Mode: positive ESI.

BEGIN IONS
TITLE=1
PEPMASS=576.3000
576.2997 100 C23H42N7O10+ precursor
500.2383 3
429.2171 2
428.2142 11
391.1732 2
363.1779 12
331.1618 9
315.1743 6
315.1530 7
314.1721 29 C15H20N7O+
266.1245 15 C11H16N5O3+
259.1349 4
249.0980 5 C11H13N4O3+
245.1283 5 C14H17N2O2+
235.1188 12 C11H15N4O2+
229.1535 3 C11H21N2O3+
226.1182 6 C10H16N3O3+
218.1222 4
217.1188 38
195.1132 3 C10H15N2O2+
183.1482 5 C10H19N2O+
167.1180 2 C9H15N2O+
155.0925 8 C6H11N4O+
126.0547 5 C6H8NO2+
120.0804 11 C8H10N+
110.0709 10 C5H8N3+
101.0702 6 C4H9N2O+
70.0647 23 C4H8N+
END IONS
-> Tentative composition C23H42N7O10+. This spectrum alone may not be enough to confirm it. Confidence 0.57. tR 1.2 min.

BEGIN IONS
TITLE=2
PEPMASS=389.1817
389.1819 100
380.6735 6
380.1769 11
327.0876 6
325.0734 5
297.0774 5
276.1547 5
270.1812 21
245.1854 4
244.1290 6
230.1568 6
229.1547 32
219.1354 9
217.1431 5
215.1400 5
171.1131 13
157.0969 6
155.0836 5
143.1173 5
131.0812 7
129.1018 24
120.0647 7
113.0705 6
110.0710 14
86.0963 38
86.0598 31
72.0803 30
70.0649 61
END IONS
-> By mass alone: 157.0969 C7H13N2O2+, 131.0812 C5H11N2O2+, 120.0647 C4H10NO3+, 113.0705 C5H9N2O+, 110.0710 C5H8N3+, 86.0963 C5H12N+, 86.0598 C4H8NO+, 72.0803 C4H10N+, 70.0649 C4H8N+. Tentative formulas, best first: C19H25N4O5+ 0.32. tR 1.3 min.

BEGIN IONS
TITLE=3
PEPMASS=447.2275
447.2267 100 C19H35N4O6S+ precursor
334.1402 4
323.1830 6
316.1327 4 C13H22N3O4S+
279.1353 5 C11H23N2O4S+
263.1056 17 C10H19N2O4S+
252.1090 8 C12H16N2O4+•
247.1110 8 C10H19N2O3S+
245.1317 8
244.1283 5 C10H18N3O4+
224.1150 7 C11H16N2O3+•
211.1440 18 C11H19N2O2+
195.0877 5 C8H11N4O2+
185.0928 7
183.1479 31 C10H19N2O+
175.1069 5 C7H15N2O3+
167.0916 6
166.0540 5
164.1179 4 C9H14N3+
147.0758 5 C5H11N2O3+
130.0846 4
129.1010 8 C6H13N2O+
116.0701 6 C5H10NO2+
110.0711 42 C5H8N3+
104.0521 6 C4H10NS+
86.0957 20 C5H12N+
84.0805 4 C5H10N+
70.0648 56 C4H8N+
END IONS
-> Tentative composition C19H35N4O6S+. Confidence 0.50. tR 1.3 min.

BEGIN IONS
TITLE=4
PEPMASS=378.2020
378.2032 8 C19H28N3O5+ precursor
376.1918 5
372.1771 4
264.1427 8
263.1391 47 C14H19N2O3+
261.1227 5 C14H17N2O3+
236.1472 5
235.1441 37 C13H19N2O2+
233.1292 4
186.1241 3
137.0785 10
136.0753 100 C8H10NO+
129.1015 9 C6H13N2O+
120.0804 5 C8H10N+
119.0496 3
117.0734 6
116.0703 95 C5H10NO2+
110.0709 9 C5H8N3+
86.0958 8 C5H12N+
86.0599 7 C4H8NO+
84.0810 8 C5H10N+
72.0803 13 C4H10N+
70.0649 27 C4H8N+
END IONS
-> [M+H]+ of C19H27N3O5; a weak lead is Tyr-Val-Pro, CC(C)C(NC(=O)C(N)Cc1ccc(O)cc1)C(=O)N1CCCC1C(=O)O or something close to it. Class: Carboxylic acids and derivatives. Confidence 0.52. tR 1.3 min.
Ranked candidates for C19H27N3O5 [M+H]+: Val-Tyr-Pro, CC(C)C(N)C(=O)NC(Cc1ccc(O)cc1)C(=O)N1CCCC1C(=O)O 0.27 | Tyr-Val-Pro, CC(C)C(NC(=O)C(N)Cc1ccc(O)cc1)C(=O)N1CCCC1C(=O)O 0.20 | other 0.53

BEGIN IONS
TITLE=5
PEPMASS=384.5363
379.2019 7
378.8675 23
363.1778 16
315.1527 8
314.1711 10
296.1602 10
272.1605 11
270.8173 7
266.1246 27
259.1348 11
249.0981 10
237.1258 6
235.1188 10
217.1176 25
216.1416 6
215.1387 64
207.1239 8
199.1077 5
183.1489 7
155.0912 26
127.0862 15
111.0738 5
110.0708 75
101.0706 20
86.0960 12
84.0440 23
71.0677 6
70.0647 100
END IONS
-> By mass alone: 127.0862 C6H11N2O+, 110.0708 C5H8N3+, 101.0706 C4H9N2O+, 86.0960 C5H12N+, 84.0440 C4H6NO+, 70.0647 C4H8N+. tR 1.3 min.

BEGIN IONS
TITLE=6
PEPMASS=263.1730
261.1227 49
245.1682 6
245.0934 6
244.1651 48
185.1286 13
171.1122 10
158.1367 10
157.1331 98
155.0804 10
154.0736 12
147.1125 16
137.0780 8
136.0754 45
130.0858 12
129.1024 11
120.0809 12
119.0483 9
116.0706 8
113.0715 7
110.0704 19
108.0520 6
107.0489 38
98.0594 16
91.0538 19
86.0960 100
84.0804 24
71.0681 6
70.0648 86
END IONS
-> By mass alone: 157.1331 C8H17N2O+, 147.1125 C6H15N2O2+, 129.1024 C6H13N2O+, 116.0706 C5H10NO2+, 91.0538 C7H7+, 86.0960 C5H12N+, 84.0804 C5H10N+, 70.0648 C4H8N+. tR 1.3 min.

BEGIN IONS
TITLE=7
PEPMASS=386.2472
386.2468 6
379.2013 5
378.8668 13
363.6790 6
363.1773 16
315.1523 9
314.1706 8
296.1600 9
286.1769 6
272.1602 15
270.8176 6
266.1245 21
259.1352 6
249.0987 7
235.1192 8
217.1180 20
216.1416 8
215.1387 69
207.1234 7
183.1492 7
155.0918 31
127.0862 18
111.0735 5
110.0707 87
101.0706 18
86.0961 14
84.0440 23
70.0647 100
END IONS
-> C18H33N4O5+; most likely C18H32N4O5 as [M+H]+. No structure assigned. Class: Polypeptides. The selected precursor is its M+1 isotope peak. Confidence 0.89. tR 1.4 min.

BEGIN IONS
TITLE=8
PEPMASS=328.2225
328.2231 13 C16H30N3O4+ precursor
244.1645 3
244.1288 3
230.1573 2
229.1546 20 C11H21N2O3+
215.1394 2
214.1627 6
213.1593 53 C11H21N2O2+
211.1433 3
203.0861 2
197.1281 5 C10H17N2O2+
186.1677 7
185.1646 56 C10H21N2O+
183.1497 3
175.0888 3
169.1332 3
129.1016 3
117.0737 5
116.0701 100 C5H10NO2+
104.0524 3
87.0994 3
86.0960 74 C5H12N+
84.0803 3
72.0804 32 C4H10N+
70.0647 37 C4H8N+
END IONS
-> [M+H]+ of C16H29N3O4; a weak lead is Leu-Val-Pro, CC(C)CC(N)C(=O)NC(C(=O)N1CCCC1C(=O)O)C(C)C or something close to it. Class: Carboxylic acids and derivatives. Confidence 0.52. tR 1.6 min.
Ranked candidates for C16H29N3O4 [M+H]+: Ile-Val-Pro, CCC(C)C(N)C(=O)NC(C(=O)N1CCCC1C(=O)O)C(C)C 0.10 | Val-Ile-Pro, CCC(C)C(NC(=O)C(N)C(C)C)C(=O)N1CCCC1C(=O)O 0.08 | Leu-Val-Pro, CC(C)CC(N)C(=O)NC(C(=O)N1CCCC1C(=O)O)C(C)C 0.06 | Val-Leu-Pro, CC(C)CC(NC(=O)C(N)C(C)C)C(=O)N1CCCC1C(=O)O 0.04 | other 0.72

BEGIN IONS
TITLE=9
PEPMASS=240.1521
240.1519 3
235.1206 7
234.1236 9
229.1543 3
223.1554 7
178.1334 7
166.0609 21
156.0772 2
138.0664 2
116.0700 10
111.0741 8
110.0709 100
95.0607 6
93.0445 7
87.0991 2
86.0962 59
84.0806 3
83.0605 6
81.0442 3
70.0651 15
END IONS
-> By mass alone: 110.0709 C5H8N3+, 95.0607 C5H7N2+, 93.0445 C5H5N2+, 86.0962 C5H12N+, 83.0605 C4H7N2+, 70.0651 C4H8N+. Tentative formulas, best first: C12H22N3S+ 0.45. tR 1.6 min.

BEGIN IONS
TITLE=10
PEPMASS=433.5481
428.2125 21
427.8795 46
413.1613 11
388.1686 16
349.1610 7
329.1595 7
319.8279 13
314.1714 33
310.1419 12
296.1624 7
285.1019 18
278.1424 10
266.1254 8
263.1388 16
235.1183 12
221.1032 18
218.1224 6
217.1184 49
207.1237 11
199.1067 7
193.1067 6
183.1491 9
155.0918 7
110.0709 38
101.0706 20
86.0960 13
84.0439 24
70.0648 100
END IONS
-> By mass alone: 155.0918 C6H11N4O+, 110.0709 C5H8N3+, 101.0706 C4H9N2O+, 86.0960 C5H12N+, 84.0439 C4H6NO+, 70.0648 C4H8N+. tR 1.6 min.

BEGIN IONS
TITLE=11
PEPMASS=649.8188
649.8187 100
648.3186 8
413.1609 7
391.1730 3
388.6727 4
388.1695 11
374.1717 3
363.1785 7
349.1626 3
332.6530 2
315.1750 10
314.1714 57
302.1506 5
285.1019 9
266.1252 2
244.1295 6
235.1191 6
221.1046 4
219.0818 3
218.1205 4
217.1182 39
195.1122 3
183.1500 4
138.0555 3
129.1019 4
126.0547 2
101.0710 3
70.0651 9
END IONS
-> By mass alone: 129.1019 C6H13N2O+, 101.0710 C4H9N2O+, 70.0651 C4H8N+. tR 1.6 min.

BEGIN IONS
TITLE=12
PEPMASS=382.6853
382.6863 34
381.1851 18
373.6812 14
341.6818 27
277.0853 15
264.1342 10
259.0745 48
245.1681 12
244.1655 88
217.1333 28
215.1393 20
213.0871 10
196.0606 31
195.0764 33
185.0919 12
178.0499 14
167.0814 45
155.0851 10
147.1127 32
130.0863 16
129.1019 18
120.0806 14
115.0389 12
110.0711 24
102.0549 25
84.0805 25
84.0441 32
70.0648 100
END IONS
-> By mass alone: 155.0851 C12H11+, 130.0863 C6H12NO2+, 129.1019 C6H13N2O+, 120.0806 C8H10N+, 115.0389 C5H7O3+, 102.0549 C4H8NO2+, 84.0805 C5H10N+, 84.0441 C4H6NO+, 70.0648 C4H8N+. tR 1.6 min.

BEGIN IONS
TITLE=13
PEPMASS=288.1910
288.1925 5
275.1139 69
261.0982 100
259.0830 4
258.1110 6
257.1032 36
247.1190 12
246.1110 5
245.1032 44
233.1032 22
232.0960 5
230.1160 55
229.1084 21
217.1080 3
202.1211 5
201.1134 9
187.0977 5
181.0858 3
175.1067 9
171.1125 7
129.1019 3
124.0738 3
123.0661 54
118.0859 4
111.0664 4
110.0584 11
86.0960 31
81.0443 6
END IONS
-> Tentative composition C13H26N3O4+. Some main peaks are unassigned, so the spectrum may be mixed. tR 1.7 min.

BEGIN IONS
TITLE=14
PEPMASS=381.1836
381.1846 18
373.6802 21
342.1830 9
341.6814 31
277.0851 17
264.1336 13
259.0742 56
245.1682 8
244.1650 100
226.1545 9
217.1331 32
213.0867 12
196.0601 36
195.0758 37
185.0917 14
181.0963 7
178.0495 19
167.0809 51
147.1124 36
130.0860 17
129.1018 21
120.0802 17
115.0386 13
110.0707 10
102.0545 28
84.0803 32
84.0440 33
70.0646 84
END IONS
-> By mass alone: 147.1124 C6H15N2O2+, 130.0860 C6H12NO2+, 129.1018 C6H13N2O+, 120.0802 C8H10N+, 115.0386 C5H7O3+, 110.0707 C5H8N3+, 102.0545 C4H8NO2+, 84.0803 C5H10N+, 84.0440 C4H6NO+, 70.0646 C4H8N+. Tentative formulas, best first: C19H29N2O4S+ 0.34. tR 1.7 min.

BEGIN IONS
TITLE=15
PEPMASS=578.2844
578.2848 100 C24H44N5O9S+ precursor
576.3005 80
376.1889 21 C16H30N3O5S+
363.1765 9 C15H27N2O8+
350.1380 63 C13H24N3O6S+
332.1277 12
315.1739 8
314.1711 41 C14H24N3O5+
312.1916 16 C15H26N3O4+
292.1473 10
291.1447 55 C14H19N4O3+
268.1294 10
266.1247 25 C11H16N5O3+
235.1190 27 C11H15N4O2+
229.1544 72 C11H21N2O3+
217.1178 48 C9H17N2O4+
203.1023 10 C8H15N2O4+
185.0913 24 C8H13N2O3+
181.0974 9 C9H13N2O2+
175.1071 9 C7H15N2O3+
155.0917 19 C6H11N4O+
148.0421 17 C5H10NO2S+
130.0856 9 C6H12NO2+
120.0471 23 C4H10NOS+
110.0709 38 C5H8N3+
101.0707 12 C4H9N2O+
74.0597 9 C3H8NO+
70.0646 52 C4H8N+
END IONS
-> C24H44N5O9S+; most likely C24H43N5O9S as [M+H]+. No structure assigned. Confidence 0.95. tR 1.7 min.

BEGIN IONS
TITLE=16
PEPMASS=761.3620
761.3600 100 C29H54N8NaO14+ precursor
441.1898 5
291.1452 10
247.1757 6 C10H23N4O3+
END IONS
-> Tentative composition C29H54N8NaO14+. Another ion of the same compound would help confirm this. Confidence 0.60. tR 2.0 min.

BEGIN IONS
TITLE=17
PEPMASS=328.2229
328.2221 38 C16H30N3O4+ precursor
244.1288 32 C10H18N3O4+
229.1545 34 C11H21N2O3+
227.1019 5 C10H15N2O4+
216.1402 7
215.1388 29 C10H19N2O3+
213.1583 9 C11H21N2O2+
211.1441 7 C11H19N2O2+
197.1268 10 C10H17N2O2+
185.1638 15 C10H21N2O+
183.1494 7 C10H19N2O+
169.1325 9 C9H17N2O+
147.0760 15 C5H11N2O3+
130.0497 7 C5H8NO3+
129.1020 5 C6H13N2O+
110.0702 5 C5H8N3+
86.0964 29 C5H12N+
84.0438 6 C4H6NO+
72.0805 24 C4H10N+
71.0673 6
70.0645 100 C4H8N+
END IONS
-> C16H30N3O4+; most likely C16H29N3O4 as [M+H]+. No structure assigned. Confidence 0.98. tR 2.9 min.
Ranked candidates for C16H29N3O4 [M+H]+: Diprotin B, CC(C)CC(NC(=O)C1CCCN1C(=O)C(N)C(C)C)C(=O)O 0.18 | CCC(C)C(NC(=O)C1CCCN1C(=O)C(N)C(C)C)C(=O)O 0.13 | other 0.69

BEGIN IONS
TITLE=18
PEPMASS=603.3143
603.3127 100 C29H43N6O8+ precursor
407.1929 3
360.1927 2
342.1819 3
326.1724 2
261.1230 11 C14H17N2O3+
245.1319 11
244.1289 100 C10H18N3O4+
234.1326 2
233.1276 20 C13H17N2O2+
227.1019 15 C10H15N2O4+
198.1303 4
197.1279 28 C10H17N2O2+
170.1362 3
169.1332 31 C9H17N2O+
147.0760 34 C5H11N2O3+
137.0791 3
136.0750 24 C8H10NO+
130.0495 5 C5H8NO3+
126.0550 3
116.0703 5 C5H10NO2+
115.0871 3
98.0599 2
72.0800 5 C4H10N+
70.0649 40 C4H8N+
END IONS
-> [M+H]+ of C29H42N6O8; probably CC(C)C(N)C(=O)N1CCCC1C(=O)NC(Cc1ccc(O)cc1)C(=O)N1CCCC1C(=O)NC(CCC(N)=O)C(=O)O or a near isomer. Class: Polypeptides. Confidence 0.79. tR 3.0 min.
Ranked candidates for C29H42N6O8 [M+H]+: CC(C)C(N)C(=O)N1CCCC1C(=O)NC(Cc1ccc(O)cc1)C(=O)N1CCCC1C(=O)NC(CCC(N)=O)C(=O)O 0.79 | other 0.21

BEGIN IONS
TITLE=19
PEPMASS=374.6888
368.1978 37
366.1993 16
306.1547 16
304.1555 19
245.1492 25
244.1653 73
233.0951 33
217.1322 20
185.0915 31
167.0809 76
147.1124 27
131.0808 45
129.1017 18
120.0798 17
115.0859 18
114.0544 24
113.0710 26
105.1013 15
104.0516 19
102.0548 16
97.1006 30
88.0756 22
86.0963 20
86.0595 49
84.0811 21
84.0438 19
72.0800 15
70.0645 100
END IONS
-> By mass alone: 147.1124 C6H15N2O2+, 131.0808 C5H11N2O2+, 120.0798 C8H10N+, 115.0859 C5H11N2O+, 114.0544 C5H8NO2+, 113.0710 C5H9N2O+, 105.1013 C4H13N2O+, 102.0548 C4H8NO2+, 97.1006 C7H13+, 88.0756 C4H10NO+, 86.0963 C5H12N+, 86.0595 C4H8NO+, 84.0811 C5H10N+, 84.0438 C4H6NO+, 72.0800 C4H10N+, 70.0645 C4H8N+. tR 3.1 min.

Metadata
Organism: Burkholderia cenocepacia
Instrument: impact II
Extract: C18 SPE
Medium: M9 minimal medium
Strain: J2315
Method: positive mode, impact II
Project: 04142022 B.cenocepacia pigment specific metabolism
